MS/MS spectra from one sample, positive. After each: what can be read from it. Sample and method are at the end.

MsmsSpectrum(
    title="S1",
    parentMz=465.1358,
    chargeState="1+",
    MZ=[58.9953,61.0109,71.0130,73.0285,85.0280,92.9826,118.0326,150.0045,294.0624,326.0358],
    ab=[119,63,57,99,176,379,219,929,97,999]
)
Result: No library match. Formula: undetermined. Fragments with one fitting formula: 85.0280 C4H5O2+, 73.0285 C3H5O2+, 71.0130 C3H3O2+. Elutes at 277 s.

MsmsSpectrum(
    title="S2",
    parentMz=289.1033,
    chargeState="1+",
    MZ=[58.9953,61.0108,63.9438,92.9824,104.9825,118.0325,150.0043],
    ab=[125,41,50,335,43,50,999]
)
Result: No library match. Formula: undetermined. Elutes at 282 s.

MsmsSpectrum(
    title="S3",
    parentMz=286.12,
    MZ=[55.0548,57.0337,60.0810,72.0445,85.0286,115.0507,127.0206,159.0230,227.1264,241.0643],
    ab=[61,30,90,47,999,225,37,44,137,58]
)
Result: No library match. Formula: undetermined. Fragments with one fitting formula: 115.0507 C4H7N2O2+, 85.0286 C4H5O2+, 60.0810 C3H10N+. Elutes at 283 s.

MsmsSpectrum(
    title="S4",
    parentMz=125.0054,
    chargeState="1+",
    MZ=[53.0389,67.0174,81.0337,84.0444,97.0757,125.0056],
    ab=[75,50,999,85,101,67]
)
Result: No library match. Formula: undetermined. Fragments with one fitting formula: 67.0174 C4H3O+, 53.0389 C4H5+. Elutes at 284 s.

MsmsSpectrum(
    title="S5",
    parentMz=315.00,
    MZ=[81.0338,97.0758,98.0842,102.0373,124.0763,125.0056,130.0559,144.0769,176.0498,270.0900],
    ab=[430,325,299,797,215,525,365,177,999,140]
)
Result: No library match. Formula: undetermined. Fragments with one fitting formula: 97.0758 C5H9N2+, 81.0338 C5H5O+. Elutes at 284 s.

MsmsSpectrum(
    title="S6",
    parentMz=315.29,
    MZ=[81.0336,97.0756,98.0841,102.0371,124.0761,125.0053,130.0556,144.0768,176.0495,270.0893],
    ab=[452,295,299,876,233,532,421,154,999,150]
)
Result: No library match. Formula: undetermined. Fragments with one fitting formula: 97.0756 C5H9N2+, 81.0336 C5H5O+. Elutes at 286 s.

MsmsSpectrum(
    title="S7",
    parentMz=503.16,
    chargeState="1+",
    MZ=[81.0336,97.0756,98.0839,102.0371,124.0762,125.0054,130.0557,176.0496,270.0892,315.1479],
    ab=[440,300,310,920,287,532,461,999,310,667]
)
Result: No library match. Formula: undetermined. Fragments with one fitting formula: 124.0762 C7H10NO+, 97.0756 C5H9N2+, 81.0336 C5H5O+. Elutes at 287 s.

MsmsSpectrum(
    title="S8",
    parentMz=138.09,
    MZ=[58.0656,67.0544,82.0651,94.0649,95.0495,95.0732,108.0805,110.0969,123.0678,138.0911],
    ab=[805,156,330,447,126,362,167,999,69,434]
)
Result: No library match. Formula: undetermined. Fragments with one fitting formula: 110.0969 C7H12N+, 108.0805 C7H10N+, 95.0495 C6H7O+, 94.0649 C6H8N+, 82.0651 C5H8N+, 67.0544 C5H7+, 58.0656 C3H8N+. Elutes at 287 s.

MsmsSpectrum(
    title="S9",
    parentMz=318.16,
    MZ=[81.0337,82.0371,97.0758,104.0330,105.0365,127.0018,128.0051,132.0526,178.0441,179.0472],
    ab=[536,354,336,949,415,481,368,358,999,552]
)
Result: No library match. Formula: undetermined. Fragments with one fitting formula: 97.0758 C5H9N2+, 81.0337 C5H5O+. Elutes at 288 s.

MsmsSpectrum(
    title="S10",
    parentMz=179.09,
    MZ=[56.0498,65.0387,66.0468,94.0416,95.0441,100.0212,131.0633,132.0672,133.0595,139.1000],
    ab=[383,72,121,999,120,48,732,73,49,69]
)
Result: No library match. Formula: undetermined. Fragments with one fitting formula: 65.0387 C5H5+, 56.0498 C3H6N+. Elutes at 289 s.

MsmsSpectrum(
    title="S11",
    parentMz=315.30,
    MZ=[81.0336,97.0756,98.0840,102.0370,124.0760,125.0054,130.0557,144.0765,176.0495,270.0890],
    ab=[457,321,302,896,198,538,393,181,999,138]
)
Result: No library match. Formula: undetermined. Fragments with one fitting formula: 97.0756 C5H9N2+, 81.0336 C5H5O+. Elutes at 290 s.

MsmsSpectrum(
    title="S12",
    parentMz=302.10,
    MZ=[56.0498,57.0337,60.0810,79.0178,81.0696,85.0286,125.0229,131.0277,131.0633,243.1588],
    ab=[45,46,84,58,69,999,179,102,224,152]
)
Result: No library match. Formula: undetermined. Fragments with one fitting formula: 125.0229 C6H5O3+, 85.0286 C4H5O2+, 81.0696 C6H9+, 79.0178 C5H3O+, 60.0810 C3H10N+. Elutes at 295 s.

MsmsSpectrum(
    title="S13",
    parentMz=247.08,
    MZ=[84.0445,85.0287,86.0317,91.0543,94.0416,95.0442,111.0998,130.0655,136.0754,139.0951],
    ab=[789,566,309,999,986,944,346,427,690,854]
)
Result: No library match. Formula: undetermined. Fragments with one fitting formula: 91.0543 C7H7+, 85.0287 C4H5O2+, 84.0445 C4H6NO+. Elutes at 304 s.

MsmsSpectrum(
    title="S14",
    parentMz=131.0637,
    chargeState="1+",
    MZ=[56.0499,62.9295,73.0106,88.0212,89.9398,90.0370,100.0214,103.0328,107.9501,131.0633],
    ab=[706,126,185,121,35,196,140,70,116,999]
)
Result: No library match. Formula: undetermined. Fragments with one fitting formula: 56.0499 C3H6N+. Elutes at 316 s.

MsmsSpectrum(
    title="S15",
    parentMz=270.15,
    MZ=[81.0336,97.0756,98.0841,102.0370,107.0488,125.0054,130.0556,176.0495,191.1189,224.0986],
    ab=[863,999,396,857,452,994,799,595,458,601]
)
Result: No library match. Formula: undetermined. Fragments with one fitting formula: 107.0488 C7H7O+, 81.0336 C5H5O+. Elutes at 319 s.

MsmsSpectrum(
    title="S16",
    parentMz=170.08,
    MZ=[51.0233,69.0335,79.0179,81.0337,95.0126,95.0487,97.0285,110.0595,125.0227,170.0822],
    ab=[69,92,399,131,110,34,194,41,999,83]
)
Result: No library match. Formula: undetermined. Fragments with one fitting formula: 97.0285 C5H5O2+, 95.0126 C5H3O2+, 81.0337 C5H5O+, 79.0179 C5H3O+, 69.0335 C4H5O+, 51.0233 C4H3+. Elutes at 319 s.

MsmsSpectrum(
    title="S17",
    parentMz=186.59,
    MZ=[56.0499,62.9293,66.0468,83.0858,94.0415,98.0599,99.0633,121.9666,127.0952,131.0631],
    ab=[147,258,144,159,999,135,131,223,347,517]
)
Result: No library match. Formula: undetermined. Elutes at 322 s.

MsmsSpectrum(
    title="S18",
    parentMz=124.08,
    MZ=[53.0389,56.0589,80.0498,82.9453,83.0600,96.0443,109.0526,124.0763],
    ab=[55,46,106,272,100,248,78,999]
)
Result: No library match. Formula: undetermined. Elutes at 324 s.

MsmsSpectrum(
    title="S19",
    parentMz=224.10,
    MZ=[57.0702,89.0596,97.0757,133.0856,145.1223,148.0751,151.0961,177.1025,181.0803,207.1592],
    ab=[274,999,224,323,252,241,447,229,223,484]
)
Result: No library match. Formula: undetermined. Fragments with one fitting formula: 145.1223 C8H17O2+, 133.0856 C6H13O3+, 97.0757 C5H9N2+, 89.0596 C4H9O2+, 57.0702 C4H9+. Elutes at 324 s.

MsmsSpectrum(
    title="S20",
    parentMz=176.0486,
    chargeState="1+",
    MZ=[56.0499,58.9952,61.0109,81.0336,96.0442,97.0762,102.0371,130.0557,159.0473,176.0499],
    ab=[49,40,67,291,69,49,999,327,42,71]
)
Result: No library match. Formula: undetermined. Fragments with one fitting formula: 96.0442 C5H6NO+, 81.0336 C5H5O+. Elutes at 331 s.

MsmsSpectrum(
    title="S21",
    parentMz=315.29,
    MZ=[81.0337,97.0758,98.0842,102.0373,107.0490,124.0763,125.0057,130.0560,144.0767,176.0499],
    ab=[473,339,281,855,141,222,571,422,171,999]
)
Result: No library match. Formula: undetermined. Fragments with one fitting formula: 107.0490 C7H7O+, 97.0758 C5H9N2+, 81.0337 C5H5O+. Elutes at 332 s.

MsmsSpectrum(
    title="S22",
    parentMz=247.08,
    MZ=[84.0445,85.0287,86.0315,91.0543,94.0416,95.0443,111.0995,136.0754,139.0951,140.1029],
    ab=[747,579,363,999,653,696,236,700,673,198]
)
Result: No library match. Formula: undetermined. Fragments with one fitting formula: 91.0543 C7H7+, 85.0287 C4H5O2+, 84.0445 C4H6NO+. Elutes at 334 s.

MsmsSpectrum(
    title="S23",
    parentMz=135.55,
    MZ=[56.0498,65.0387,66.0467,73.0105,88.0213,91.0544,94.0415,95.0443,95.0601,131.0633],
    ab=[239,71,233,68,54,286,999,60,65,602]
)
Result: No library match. Formula: undetermined. Elutes at 334 s.

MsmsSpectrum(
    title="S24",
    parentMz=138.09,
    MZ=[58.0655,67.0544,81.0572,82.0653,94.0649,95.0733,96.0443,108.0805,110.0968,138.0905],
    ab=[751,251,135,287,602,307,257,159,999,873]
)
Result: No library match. Formula: undetermined. Fragments with one fitting formula: 110.0968 C7H12N+, 108.0805 C7H10N+, 96.0443 C5H6NO+, 94.0649 C6H8N+, 82.0653 C5H8N+, 67.0544 C5H7+, 58.0655 C3H8N+. Elutes at 337 s.

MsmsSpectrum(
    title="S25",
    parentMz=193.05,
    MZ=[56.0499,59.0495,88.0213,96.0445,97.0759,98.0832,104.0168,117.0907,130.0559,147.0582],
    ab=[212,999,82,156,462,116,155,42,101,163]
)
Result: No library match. Formula: undetermined. Fragments with one fitting formula: 56.0499 C3H6N+. Elutes at 338 s.

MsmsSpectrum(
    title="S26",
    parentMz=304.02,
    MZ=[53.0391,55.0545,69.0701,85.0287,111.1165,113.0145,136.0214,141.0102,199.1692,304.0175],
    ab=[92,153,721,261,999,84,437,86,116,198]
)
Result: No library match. Formula: undetermined. Fragments with one fitting formula: 85.0287 C4H5O2+, 69.0701 C5H9+, 55.0545 C4H7+, 53.0391 C4H5+. Elutes at 338 s.

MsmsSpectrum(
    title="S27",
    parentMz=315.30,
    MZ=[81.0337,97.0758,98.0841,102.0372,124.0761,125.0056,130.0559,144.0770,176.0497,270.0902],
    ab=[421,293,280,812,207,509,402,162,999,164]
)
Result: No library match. Formula: undetermined. Fragments with one fitting formula: 97.0758 C5H9N2+, 81.0337 C5H5O+. Elutes at 344 s.

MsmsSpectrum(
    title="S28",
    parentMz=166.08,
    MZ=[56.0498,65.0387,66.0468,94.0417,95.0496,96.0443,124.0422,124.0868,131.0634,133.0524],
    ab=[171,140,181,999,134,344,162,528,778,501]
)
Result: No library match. Formula: undetermined. Elutes at 350 s.

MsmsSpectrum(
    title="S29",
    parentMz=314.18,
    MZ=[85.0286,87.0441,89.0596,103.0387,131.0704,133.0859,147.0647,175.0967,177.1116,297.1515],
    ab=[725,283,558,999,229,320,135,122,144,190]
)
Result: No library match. Formula: undetermined. Fragments with one fitting formula: 133.0859 C6H13O3+, 131.0704 C6H11O3+, 103.0387 C4H7O3+, 89.0596 C4H9O2+, 87.0441 C4H7O2+, 85.0286 C4H5O2+. Elutes at 351 s.

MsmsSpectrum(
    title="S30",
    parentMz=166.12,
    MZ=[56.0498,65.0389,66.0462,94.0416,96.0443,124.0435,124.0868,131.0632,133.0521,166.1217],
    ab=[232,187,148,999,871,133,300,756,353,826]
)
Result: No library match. Formula: undetermined. Fragments with one fitting formula: 124.0868 C6H10N3+, 56.0498 C3H6N+. Elutes at 360 s.

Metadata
Species: Homo sapiens
Mass spectrometer: Q Exactive
Smoking: NonSmoker
Material: urine
Extract: chloroform/methanol/water (1:3:1)
Clinical group: resistant hypertension patients
Method: pHILIC, Q Exactive, positive mode MS/MS
Study: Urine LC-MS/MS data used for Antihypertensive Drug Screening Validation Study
